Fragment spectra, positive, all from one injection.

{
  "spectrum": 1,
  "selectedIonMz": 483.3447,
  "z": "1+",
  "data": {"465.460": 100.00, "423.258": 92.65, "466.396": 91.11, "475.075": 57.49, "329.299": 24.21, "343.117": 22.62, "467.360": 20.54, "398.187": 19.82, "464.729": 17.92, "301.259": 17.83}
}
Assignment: Ion formula probably C29H48NaO4+. Another ion of the same compound would help confirm this. Observed at 5406 s.

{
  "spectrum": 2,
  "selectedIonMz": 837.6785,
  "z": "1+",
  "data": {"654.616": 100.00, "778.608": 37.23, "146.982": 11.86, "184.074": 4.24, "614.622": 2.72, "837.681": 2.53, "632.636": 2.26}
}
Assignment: Likely the lipid SM 42:1;O2 (C47H95N2O6P, [M+Na]+). (p = 0.83). Observed at 5403 s.
Peak formulas, by exact mass: 146.982 C2H5NaO4P+; 778.608 C44H86NNaO6P+; 837.681 C47H95N2NaO6P+ (precursor)

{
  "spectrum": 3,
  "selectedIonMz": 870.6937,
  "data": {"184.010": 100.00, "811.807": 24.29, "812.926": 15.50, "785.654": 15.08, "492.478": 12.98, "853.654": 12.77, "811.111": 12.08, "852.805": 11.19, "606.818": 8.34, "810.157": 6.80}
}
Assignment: Ion formula probably C50H97NO8P+. Observed at 4956 s.

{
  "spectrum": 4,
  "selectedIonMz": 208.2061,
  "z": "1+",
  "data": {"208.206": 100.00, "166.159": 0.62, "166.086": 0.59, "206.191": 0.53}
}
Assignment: The ion is C14H26N+. Observed at 5378 s.

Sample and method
Sample origin: Homo sapiens
MS platform: LTQ Orbitrap Velos
Preparation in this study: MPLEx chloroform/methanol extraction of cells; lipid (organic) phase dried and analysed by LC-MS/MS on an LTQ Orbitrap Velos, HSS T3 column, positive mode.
Treatment: mock infection (no virus)
Time: 48 h
Method: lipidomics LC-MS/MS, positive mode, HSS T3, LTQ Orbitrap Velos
Material: primary lung fibroblasts
Project: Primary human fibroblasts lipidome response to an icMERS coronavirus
